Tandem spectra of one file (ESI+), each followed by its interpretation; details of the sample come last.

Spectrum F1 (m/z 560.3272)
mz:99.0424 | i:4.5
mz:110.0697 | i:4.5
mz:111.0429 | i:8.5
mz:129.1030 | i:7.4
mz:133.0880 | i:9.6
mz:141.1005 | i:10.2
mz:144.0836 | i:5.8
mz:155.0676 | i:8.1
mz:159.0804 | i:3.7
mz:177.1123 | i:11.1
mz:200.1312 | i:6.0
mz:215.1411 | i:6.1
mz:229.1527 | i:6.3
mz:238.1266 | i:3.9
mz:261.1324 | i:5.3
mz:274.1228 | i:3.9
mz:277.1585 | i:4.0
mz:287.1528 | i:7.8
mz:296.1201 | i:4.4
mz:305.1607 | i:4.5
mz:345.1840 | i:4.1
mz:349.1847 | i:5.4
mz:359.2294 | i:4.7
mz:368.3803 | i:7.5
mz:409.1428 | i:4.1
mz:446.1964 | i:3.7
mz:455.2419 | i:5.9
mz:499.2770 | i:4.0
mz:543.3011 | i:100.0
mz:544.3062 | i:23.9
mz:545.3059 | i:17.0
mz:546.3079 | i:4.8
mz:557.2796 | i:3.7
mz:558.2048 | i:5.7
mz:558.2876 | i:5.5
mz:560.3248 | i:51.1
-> Mass differences fit NH3 to 543.3011. Fragments with one fitting formula: 129.1030 C6H13N2O+. Eluted at 3.5 min.

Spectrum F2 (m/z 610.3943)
mz:100.0760 | i:6.2 | annotation:C5H10NO+
mz:116.0692 | i:10.1
mz:120.0793 | i:16.9
mz:128.0711 | i:12.6 | annotation:C6H10NO2+
mz:131.0743 | i:7.2
mz:147.1148 | i:11.1
mz:165.0566 | i:12.0 | annotation:C12H7N+•
mz:167.1141 | i:6.4
mz:168.0839 | i:12.3
mz:169.1362 | i:19.8
mz:187.1098 | i:9.3
mz:197.1306 | i:23.3
mz:198.1270 | i:6.4 | annotation:C14H16N+
mz:202.1258 | i:8.0
mz:213.1242 | i:16.0
mz:229.1151 | i:8.8
mz:255.2103 | i:10.9 | annotation:C19H27+
mz:273.1161 | i:10.1 | annotation:C19H15NO+•
mz:296.1934 | i:10.8
mz:417.2350 | i:9.1
mz:435.2716 | i:6.7 | annotation:C25H39O6+
mz:590.3716 | i:19.1
mz:592.3828 | i:100.0 | annotation:C33H54NO8+
mz:593.3890 | i:48.6
mz:594.3901 | i:18.1
mz:607.3160 | i:8.2
mz:607.3846 | i:11.5
mz:608.1425 | i:9.7
mz:608.2968 | i:9.3
mz:608.3318 | i:10.8
mz:608.3889 | i:13.6
mz:610.3915 | i:37.7 | annotation:precursor
-> Ion formula probably C33H56NO9+. This scan alone may not settle the call. Eluted at 3.6 min.

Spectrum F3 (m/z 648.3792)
mz:111.0438 | i:6.4 | annotation:C6H7O2+
mz:133.0866 | i:35.9 | annotation:C6H13O3+
mz:137.0614 | i:7.0
mz:138.0557 | i:9.4
mz:155.0724 | i:6.6 | annotation:C11H9N+•
mz:157.0817 | i:5.3
mz:171.0791 | i:8.5
mz:177.1115 | i:6.6 | annotation:C8H17O4+
mz:182.0812 | i:7.2 | annotation:C9H12NO3+
mz:188.0747 | i:7.0
mz:195.1139 | i:5.0
mz:199.0948 | i:8.0
mz:212.1003 | i:5.0
mz:217.1018 | i:4.7 | annotation:C17H13+
mz:221.1341 | i:5.6
mz:222.1290 | i:5.0 | annotation:C16H16N+
mz:229.1236 | i:4.7 | annotation:C15H17O2+
mz:229.1584 | i:8.2 | annotation:C16H21O+
mz:240.1373 | i:8.3 | annotation:C16H18NO+
mz:258.1470 | i:4.8
mz:265.1623 | i:5.8
mz:326.1699 | i:6.4
mz:333.1725 | i:4.7
mz:335.2500 | i:5.7
mz:341.1608 | i:4.7 | annotation:C17H25O7+
mz:349.1874 | i:6.4
mz:393.2113 | i:7.0
mz:529.3011 | i:4.8 | annotation:C27H45O10+
mz:543.2983 | i:9.4 | annotation:C24H47O13+
mz:631.3563 | i:51.6 | annotation:C28H55O15+
mz:632.3571 | i:20.2
mz:633.3530 | i:5.0
mz:634.3966 | i:4.8
mz:648.3790 | i:100.0 | annotation:precursor
-> Likely formula C28H54O15 ([M+NH4]+, ion C28H58NO15+). This scan alone may not settle the call. Eluted at 3.7 min.
Possible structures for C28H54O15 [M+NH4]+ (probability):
  0.07 OCCOCCOCCOCCOCCOCCOC1COC2C(OCCOCCOCCOCCOCCO)COC12 (in silico)
  0.04 O=C(O)CCCCC(=O)OCCOCCOCCOCCOCCOCCOCCOCCOCCOCCOCCO
  0.89 something else

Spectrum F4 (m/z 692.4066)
mz:99.0422 | i:10.4
mz:111.0448 | i:6.2 | annotation:C6H7O2+
mz:116.0739 | i:3.9
mz:125.0585 | i:4.3
mz:131.0740 | i:4.8
mz:133.0856 | i:17.9 | annotation:C6H13O3+
mz:134.0896 | i:5.2
mz:136.0789 | i:3.7
mz:155.0696 | i:15.6 | annotation:C8H11O3+
mz:157.1336 | i:3.6
mz:159.0936 | i:4.1
mz:173.0814 | i:6.5 | annotation:C8H13O4+
mz:175.0978 | i:6.1
mz:177.1113 | i:5.0 | annotation:C8H17O4+
mz:203.0819 | i:4.9
mz:214.1192 | i:3.4
mz:243.1212 | i:5.1 | annotation:C12H19O5+
mz:261.1331 | i:6.2 | annotation:C12H21O6+
mz:273.1819 | i:3.4
mz:310.1487 | i:5.3 | annotation:C12H24NO8+
mz:319.1236 | i:4.6 | annotation:C10H23O11+
mz:332.1611 | i:4.2
mz:363.1708 | i:3.6
mz:526.2942 | i:5.1
mz:675.3803 | i:69.1 | annotation:C30H59O16+
mz:676.3842 | i:21.8
mz:677.3917 | i:7.0
mz:690.3542 | i:3.7
mz:692.4066 | i:100.0 | annotation:precursor
-> Likely formula C30H58O16 ([M+NH4]+, ion C30H62NO16+). Eluted at 3.7 min.
Possible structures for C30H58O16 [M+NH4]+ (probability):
  0.08 OCCOCCOCCOCCOCCOCCOC1COC2C(OCCOCCOCCOCCOCCOCCO)COC12 (in silico)
  0.04 O=C(O)CCCCC(=O)OCCOCCOCCOCCOCCOCCOCCOCCOCCOCCOCCOCCO
  0.03 O=C(CCCCC(=O)OCCOCCOCCOCCOCCOCCO)OCCOCCOCCOCCOCCOCCO (in silico)
  0.85 something else

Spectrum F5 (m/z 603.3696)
mz:102.0577 | i:11.5
mz:143.0816 | i:10.1 | annotation:C6H11N2O2+
mz:143.1177 | i:74.2 | annotation:C7H15N2O+
mz:161.0897 | i:9.4
mz:171.0775 | i:29.4
mz:171.1122 | i:44.0 | annotation:C8H15N2O2+
mz:172.0779 | i:9.8
mz:173.1274 | i:17.3
mz:187.1442 | i:10.8 | annotation:C9H19N2O2+
mz:189.0858 | i:14.5
mz:201.1231 | i:9.2 | annotation:C9H17N2O3+
mz:211.1818 | i:15.1
mz:228.1316 | i:10.9 | annotation:C8H16N6O2+•
mz:229.1261 | i:10.1
mz:242.1158 | i:9.6
mz:245.1822 | i:10.0
mz:254.1519 | i:21.7
mz:272.1582 | i:21.9 | annotation:C10H20N6O3+•
mz:284.1610 | i:12.3 | annotation:C13H22N3O4+
mz:298.1345 | i:16.4
mz:308.1183 | i:10.4
mz:323.1689 | i:12.4
mz:341.1845 | i:16.8 | annotation:C17H27NO6+•
mz:353.2142 | i:12.6 | annotation:C12H29N6O6+
mz:359.1899 | i:14.1
mz:415.1261 | i:11.0
mz:426.2677 | i:10.8 | annotation:C19H40NO9+
mz:433.2687 | i:15.4 | annotation:C24H37N2O5+
mz:444.2784 | i:15.1
mz:454.2656 | i:59.2 | annotation:C21H36N5O6+
mz:455.2610 | i:14.6
mz:472.2758 | i:100.0 | annotation:C21H38N5O7+
mz:473.2812 | i:16.0
mz:474.2873 | i:9.9
mz:585.3658 | i:10.9
mz:603.3686 | i:90.5 | annotation:precursor
-> Likely formula C27H50N6O9 ([M+H]+, ion C27H51N6O9+). Eluted at 3.8 min.

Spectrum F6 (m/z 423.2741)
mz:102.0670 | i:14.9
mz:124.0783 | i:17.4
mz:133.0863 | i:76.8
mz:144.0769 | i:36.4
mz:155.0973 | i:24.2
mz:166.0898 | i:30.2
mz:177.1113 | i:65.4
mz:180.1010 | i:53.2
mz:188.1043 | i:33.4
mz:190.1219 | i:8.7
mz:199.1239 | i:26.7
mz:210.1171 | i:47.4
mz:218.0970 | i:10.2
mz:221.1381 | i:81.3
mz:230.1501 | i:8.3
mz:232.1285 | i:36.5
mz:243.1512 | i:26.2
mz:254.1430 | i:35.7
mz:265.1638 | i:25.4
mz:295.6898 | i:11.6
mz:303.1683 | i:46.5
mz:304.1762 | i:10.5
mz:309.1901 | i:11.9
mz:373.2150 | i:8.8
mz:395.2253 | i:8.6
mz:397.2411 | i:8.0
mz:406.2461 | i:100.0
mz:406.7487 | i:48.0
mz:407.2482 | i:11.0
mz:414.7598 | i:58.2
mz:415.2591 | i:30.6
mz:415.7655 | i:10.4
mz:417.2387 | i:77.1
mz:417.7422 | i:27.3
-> Mass differences fit NH3 to 406.2461. Fragments with one fitting formula: 133.0863 C6H13O3+. Often a marker: 133.0863 (polyethylene glycol unit); isomers are possible. Eluted at 3.9 min.

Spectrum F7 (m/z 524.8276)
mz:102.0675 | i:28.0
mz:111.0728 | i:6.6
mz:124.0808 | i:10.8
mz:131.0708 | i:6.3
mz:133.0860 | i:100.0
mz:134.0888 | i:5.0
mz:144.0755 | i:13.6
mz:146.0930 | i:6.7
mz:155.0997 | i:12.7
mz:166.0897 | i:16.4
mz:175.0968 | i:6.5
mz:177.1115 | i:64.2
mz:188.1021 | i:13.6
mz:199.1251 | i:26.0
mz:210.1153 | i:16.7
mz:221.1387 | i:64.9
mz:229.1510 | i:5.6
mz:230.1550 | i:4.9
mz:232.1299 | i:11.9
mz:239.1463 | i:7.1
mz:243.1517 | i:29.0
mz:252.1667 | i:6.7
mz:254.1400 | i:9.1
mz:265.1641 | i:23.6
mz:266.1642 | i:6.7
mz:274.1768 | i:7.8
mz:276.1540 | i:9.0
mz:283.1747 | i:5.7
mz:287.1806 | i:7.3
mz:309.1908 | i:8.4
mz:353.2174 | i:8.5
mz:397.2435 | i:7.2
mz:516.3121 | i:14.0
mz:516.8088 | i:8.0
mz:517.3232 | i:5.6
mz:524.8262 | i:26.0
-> Fragments with one fitting formula: 133.0860 C6H13O3+, 131.0708 C6H11O3+. Often a marker: 133.0860 (polyethylene glycol unit); isomers are possible. Eluted at 4.1 min.

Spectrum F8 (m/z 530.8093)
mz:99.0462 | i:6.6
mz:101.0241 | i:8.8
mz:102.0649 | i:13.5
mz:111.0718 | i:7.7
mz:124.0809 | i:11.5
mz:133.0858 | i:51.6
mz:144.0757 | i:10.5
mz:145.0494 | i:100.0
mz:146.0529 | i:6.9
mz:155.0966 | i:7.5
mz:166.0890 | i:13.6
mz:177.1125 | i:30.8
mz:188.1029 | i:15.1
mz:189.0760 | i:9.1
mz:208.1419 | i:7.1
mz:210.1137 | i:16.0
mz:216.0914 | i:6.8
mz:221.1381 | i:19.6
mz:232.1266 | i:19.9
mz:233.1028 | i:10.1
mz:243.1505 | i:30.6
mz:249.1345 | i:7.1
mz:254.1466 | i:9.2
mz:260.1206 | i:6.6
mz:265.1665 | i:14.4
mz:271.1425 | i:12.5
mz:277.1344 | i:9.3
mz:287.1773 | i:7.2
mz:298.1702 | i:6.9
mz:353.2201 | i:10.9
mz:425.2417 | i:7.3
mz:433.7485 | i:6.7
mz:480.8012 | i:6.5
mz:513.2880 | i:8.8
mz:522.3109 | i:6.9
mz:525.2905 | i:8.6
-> Fragments with one fitting formula: 144.0757 C5H10N3O2+, 101.0241 C4H5O3+. Eluted at 4.2 min.

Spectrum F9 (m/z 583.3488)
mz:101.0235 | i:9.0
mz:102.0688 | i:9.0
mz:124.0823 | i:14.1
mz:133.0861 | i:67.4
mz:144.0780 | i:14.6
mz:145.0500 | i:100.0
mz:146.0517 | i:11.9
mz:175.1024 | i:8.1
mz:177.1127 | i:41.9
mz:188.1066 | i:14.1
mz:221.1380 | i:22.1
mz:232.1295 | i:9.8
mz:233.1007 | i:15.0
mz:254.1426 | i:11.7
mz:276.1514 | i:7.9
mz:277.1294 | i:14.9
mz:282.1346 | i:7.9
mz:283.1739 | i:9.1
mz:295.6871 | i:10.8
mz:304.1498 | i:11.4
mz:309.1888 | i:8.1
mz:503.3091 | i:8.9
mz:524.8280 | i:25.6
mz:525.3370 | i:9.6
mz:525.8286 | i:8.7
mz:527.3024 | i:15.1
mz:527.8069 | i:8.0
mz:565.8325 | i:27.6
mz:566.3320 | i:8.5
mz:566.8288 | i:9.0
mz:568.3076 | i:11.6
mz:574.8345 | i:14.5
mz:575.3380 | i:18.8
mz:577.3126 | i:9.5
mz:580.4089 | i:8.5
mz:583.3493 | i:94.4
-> Fragments with one fitting formula: 133.0861 C6H13O3+, 101.0235 C4H5O3+. Often a marker: 133.0861 (polyethylene glycol unit); isomers are possible. Eluted at 4.2 min.

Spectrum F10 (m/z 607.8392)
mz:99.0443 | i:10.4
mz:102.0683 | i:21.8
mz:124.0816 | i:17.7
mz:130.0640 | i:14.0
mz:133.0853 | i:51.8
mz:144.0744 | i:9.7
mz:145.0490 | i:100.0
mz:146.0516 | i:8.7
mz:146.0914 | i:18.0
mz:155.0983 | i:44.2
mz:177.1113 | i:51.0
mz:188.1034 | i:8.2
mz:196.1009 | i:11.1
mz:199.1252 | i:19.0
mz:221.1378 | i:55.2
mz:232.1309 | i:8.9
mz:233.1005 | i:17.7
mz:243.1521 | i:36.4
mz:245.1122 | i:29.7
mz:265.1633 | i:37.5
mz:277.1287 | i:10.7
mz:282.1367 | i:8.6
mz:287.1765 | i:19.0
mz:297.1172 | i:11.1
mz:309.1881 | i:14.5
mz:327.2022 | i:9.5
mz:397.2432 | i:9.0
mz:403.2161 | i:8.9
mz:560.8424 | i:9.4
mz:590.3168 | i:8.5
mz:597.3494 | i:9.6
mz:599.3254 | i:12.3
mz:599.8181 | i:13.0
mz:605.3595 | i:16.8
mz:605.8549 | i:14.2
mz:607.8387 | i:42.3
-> Fragments with one fitting formula: 146.0914 C5H12N3O2+, 99.0443 C5H7O2+. Eluted at 4.3 min.

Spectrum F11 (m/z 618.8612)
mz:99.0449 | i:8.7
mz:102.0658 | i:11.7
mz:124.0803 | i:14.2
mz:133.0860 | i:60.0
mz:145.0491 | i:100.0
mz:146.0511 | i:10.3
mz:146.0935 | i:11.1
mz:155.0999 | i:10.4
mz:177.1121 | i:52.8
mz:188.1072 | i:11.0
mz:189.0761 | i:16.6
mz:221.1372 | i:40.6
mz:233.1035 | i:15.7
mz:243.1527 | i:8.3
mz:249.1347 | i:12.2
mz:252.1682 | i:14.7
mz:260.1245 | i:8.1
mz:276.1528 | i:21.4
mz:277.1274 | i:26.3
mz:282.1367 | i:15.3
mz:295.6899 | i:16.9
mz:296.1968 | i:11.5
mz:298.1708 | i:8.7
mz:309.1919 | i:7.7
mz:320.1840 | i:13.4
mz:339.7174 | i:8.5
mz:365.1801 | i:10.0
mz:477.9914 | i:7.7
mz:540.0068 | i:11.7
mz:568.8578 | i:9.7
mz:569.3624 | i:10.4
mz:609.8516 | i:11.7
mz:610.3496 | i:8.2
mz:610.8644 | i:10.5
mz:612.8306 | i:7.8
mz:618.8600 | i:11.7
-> Fragments with one fitting formula: 102.0658 C3H8N3O+, 99.0449 C5H7O2+. Eluted at 4.3 min.

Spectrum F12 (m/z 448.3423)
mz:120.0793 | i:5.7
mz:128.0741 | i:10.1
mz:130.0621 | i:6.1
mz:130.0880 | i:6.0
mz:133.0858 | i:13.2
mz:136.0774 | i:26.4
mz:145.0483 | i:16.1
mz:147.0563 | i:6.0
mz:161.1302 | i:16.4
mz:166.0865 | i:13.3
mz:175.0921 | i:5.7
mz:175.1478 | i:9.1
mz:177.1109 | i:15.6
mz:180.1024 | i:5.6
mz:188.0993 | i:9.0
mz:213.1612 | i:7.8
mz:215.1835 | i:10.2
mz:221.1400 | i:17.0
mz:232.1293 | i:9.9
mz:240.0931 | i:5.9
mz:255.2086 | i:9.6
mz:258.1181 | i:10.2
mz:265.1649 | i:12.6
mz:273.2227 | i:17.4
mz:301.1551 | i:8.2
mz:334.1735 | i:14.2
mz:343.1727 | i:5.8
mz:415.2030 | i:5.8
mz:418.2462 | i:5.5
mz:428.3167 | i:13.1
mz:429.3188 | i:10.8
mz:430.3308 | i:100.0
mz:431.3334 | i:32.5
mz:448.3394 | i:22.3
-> Composition C27H46NO4+; not identified further. Eluted at 4.3 min.

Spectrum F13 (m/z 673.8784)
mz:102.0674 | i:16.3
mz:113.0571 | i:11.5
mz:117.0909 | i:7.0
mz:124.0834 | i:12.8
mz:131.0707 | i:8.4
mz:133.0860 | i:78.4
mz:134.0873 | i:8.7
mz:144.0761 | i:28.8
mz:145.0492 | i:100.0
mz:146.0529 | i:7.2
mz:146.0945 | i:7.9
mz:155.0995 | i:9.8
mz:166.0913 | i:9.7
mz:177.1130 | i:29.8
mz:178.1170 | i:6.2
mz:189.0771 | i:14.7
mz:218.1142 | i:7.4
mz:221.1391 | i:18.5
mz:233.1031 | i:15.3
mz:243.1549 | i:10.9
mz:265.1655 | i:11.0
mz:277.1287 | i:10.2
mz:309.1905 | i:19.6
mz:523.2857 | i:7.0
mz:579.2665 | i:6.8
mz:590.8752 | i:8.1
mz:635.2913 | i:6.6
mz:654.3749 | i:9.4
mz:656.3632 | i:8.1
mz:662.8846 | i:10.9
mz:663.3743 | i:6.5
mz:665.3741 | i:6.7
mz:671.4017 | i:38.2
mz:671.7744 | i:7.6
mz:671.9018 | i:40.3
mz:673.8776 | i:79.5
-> Fragments with one fitting formula: 144.0761 C5H10N3O2+, 131.0707 C6H11O3+. Eluted at 4.3 min.

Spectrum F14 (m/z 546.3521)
mz:107.0902 | i:5.8
mz:110.0705 | i:23.8 | annotation:C5H8N3+
mz:115.0800 | i:3.2
mz:140.0688 | i:7.2
mz:144.0779 | i:3.5
mz:145.0495 | i:7.5 | annotation:C6H9O4+
mz:156.0767 | i:57.0 | annotation:C6H10N3O2+
mz:157.0795 | i:9.1
mz:159.0905 | i:3.8
mz:177.1153 | i:4.1
mz:196.0943 | i:3.3
mz:201.1230 | i:5.5 | annotation:C9H17N2O3+
mz:210.1174 | i:3.9
mz:212.1475 | i:3.1
mz:213.1645 | i:3.1 | annotation:C16H21+
mz:221.1407 | i:4.3
mz:227.1441 | i:7.3 | annotation:C16H19O+
mz:227.1786 | i:3.9 | annotation:C17H23+
mz:232.1275 | i:3.5
mz:235.1469 | i:5.0 | annotation:C18H19+
mz:238.1165 | i:4.3
mz:241.1484 | i:3.9
mz:254.1395 | i:5.7 | annotation:C13H20NO4+
mz:259.0345 | i:3.3 | annotation:C12H7N2O5+
mz:300.1218 | i:3.3 | annotation:C17H18NO4+
mz:319.2364 | i:4.0 | annotation:C19H31N2O2+
mz:320.2445 | i:6.4 | annotation:C16H34NO5+
mz:337.2535 | i:8.9 | annotation:C24H33O+
mz:355.2621 | i:3.5 | annotation:C24H35O2+
mz:408.1651 | i:3.2
mz:430.3199 | i:5.3 | annotation:C29H40N3+
mz:445.2076 | i:3.5
mz:492.3203 | i:8.1 | annotation:C30H42N3O3+
mz:510.3322 | i:7.5 | annotation:C30H44N3O4+
mz:528.3420 | i:6.3 | annotation:C30H46N3O5+
mz:546.3530 | i:100.0 | annotation:precursor
-> Likely formula C30H47N3O6 ([M+H]+, ion C30H48N3O6+). Eluted at 4.4 min.

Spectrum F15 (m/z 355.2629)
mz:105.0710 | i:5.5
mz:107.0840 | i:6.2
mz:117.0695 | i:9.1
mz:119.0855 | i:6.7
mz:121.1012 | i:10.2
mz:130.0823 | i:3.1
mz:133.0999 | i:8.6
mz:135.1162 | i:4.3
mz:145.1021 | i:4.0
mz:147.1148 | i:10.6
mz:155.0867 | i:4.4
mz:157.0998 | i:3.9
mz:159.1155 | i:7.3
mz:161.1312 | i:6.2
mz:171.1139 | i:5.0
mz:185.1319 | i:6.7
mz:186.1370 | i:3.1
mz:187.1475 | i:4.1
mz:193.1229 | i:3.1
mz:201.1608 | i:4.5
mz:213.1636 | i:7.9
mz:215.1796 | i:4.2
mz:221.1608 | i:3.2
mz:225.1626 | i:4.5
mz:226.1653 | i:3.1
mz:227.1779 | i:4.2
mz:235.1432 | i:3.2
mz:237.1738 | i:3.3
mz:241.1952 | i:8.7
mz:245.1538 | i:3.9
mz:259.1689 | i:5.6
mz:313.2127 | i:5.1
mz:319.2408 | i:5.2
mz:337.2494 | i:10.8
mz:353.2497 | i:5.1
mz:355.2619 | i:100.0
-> Composition C24H35O2+; not identified further. May be an in-source fragment. Eluted at 4.4 min.

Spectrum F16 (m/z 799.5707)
mz:109.1026 | i:3.8
mz:120.0801 | i:4.0
mz:131.0851 | i:3.1
mz:134.1055 | i:3.8
mz:145.0993 | i:2.8
mz:147.1180 | i:7.3
mz:157.0974 | i:3.1
mz:159.1176 | i:4.5 | annotation:C12H15+
mz:185.1319 | i:3.1
mz:189.1617 | i:2.6
mz:193.1586 | i:3.4
mz:199.1452 | i:3.8
mz:211.1448 | i:5.8
mz:214.1602 | i:2.7
mz:217.1571 | i:4.4
mz:227.1770 | i:4.7
mz:229.1604 | i:2.8
mz:231.1781 | i:3.5
mz:235.1725 | i:3.5
mz:241.1920 | i:3.2
mz:245.1504 | i:6.1
mz:247.1689 | i:7.7 | annotation:C16H23O2+
mz:248.1748 | i:2.7
mz:259.1698 | i:5.3 | annotation:C17H23O2+
mz:261.1892 | i:3.4
mz:299.1983 | i:4.4
mz:319.2436 | i:4.1 | annotation:C24H31+
mz:337.2529 | i:15.7 | annotation:C24H33O+
mz:338.2565 | i:4.3
mz:355.2617 | i:51.9 | annotation:C24H35O2+
mz:356.2659 | i:15.0
mz:357.2672 | i:3.8
mz:373.2736 | i:100.0 | annotation:C24H37O3+
mz:374.2770 | i:33.2
mz:375.2794 | i:4.8
mz:391.2812 | i:9.2
-> Ion formula probably C48H79O9+. This ion alone may not settle the call. Eluted at 4.5 min.

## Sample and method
Source: Homo sapiens
MS platform: maXis
Study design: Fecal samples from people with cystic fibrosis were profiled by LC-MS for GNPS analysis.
Clinical group: cystic fibrosis
Material: feces
Project: CF Fecal study
Repository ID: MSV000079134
